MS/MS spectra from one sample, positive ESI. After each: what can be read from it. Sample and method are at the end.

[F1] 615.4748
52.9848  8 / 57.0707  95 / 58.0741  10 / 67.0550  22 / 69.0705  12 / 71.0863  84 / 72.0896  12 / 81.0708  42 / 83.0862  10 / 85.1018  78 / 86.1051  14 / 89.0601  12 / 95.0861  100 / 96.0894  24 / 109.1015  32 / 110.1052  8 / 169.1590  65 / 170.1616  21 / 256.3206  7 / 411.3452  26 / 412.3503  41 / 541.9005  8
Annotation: Low-mass fragments fit 169.1590 C11H21O+, 109.1015 C8H13+, 95.0861 C7H11+, 89.0601 C4H9O2+, 85.1018 C6H13+, 83.0862 C6H11+, 71.0863 C5H11+, 69.0705 C5H9+. Retention 21.3 min.

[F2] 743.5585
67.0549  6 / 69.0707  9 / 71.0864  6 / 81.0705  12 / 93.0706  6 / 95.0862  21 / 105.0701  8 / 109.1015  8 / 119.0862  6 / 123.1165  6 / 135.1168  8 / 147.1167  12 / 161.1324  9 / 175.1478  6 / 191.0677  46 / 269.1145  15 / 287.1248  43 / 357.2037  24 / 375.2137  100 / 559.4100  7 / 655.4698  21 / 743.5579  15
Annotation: Tentative composition C47H76NaO5+. Retention 21.3 min.

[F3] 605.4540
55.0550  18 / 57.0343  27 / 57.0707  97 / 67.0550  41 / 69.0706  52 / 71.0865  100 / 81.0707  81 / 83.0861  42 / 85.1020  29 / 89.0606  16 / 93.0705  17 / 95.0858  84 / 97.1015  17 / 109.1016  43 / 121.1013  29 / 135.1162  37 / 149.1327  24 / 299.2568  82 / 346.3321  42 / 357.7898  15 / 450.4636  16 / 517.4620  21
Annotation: Low-mass fragments fit 149.1327 C11H17+, 121.1013 C9H13+, 109.1016 C8H13+, 97.1015 C7H13+, 95.0858 C7H11+, 93.0705 C7H9+, 85.1020 C6H13+, 83.0861 C6H11+, 81.0707 C6H9+, 69.0706 C5H9+. Retention 21.4 min.

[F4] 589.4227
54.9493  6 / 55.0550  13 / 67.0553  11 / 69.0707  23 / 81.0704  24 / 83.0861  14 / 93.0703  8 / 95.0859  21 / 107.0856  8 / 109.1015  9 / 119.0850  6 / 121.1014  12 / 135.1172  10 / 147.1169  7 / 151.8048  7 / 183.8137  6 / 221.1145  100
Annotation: Tentative composition C32H62O7P+. A better scan would help confirm this. Confidence 0.69. Retention 21.4 min.
Assigned peaks: 55.0550 C4H7+; 67.0553 C5H7+; 69.0707 C5H9+; 81.0704 C6H9+; 83.0861 C6H11+; 93.0703 C7H9+; 95.0859 C7H11+; 107.0856 C8H11+; 109.1015 C8H13+; 121.1014 C9H13+; 135.1172 C10H15+; 147.1169 C11H15+

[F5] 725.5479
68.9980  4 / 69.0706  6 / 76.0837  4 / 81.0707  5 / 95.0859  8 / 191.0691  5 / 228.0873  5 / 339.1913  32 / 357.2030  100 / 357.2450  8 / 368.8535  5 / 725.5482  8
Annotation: Low-mass fragments fit 95.0859 C7H11+, 69.0706 C5H9+. Retention 21.6 min.

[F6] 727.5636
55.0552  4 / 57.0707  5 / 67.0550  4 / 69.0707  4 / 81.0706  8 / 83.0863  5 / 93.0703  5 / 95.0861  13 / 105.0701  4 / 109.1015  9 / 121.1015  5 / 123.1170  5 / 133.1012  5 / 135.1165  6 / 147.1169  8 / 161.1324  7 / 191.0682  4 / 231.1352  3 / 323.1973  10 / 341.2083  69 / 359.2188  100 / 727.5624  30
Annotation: Tentative composition C47H76NaO4+. Retention 21.6 min.

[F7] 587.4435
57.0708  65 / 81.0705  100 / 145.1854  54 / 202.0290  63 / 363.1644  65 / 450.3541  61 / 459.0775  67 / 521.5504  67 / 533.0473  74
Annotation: Tentative composition C33H64O6P+. A better scan would help confirm this. Much of the strong signal is not assigned to this ion. Retention 21.6 min.

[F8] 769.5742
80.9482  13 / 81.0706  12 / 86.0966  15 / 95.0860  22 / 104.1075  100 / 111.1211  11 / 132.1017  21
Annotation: Low-mass fragments fit 104.1075 C5H14NO+, 95.0860 C7H11+, 86.0966 C5H12N+, 81.0706 C6H9+. Retention 21.7 min.

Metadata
Organism or sample type: Homo sapiens
MS platform: Q Exactive Plus
Extract: MTBE/methanol
Material: blood plasma
Title: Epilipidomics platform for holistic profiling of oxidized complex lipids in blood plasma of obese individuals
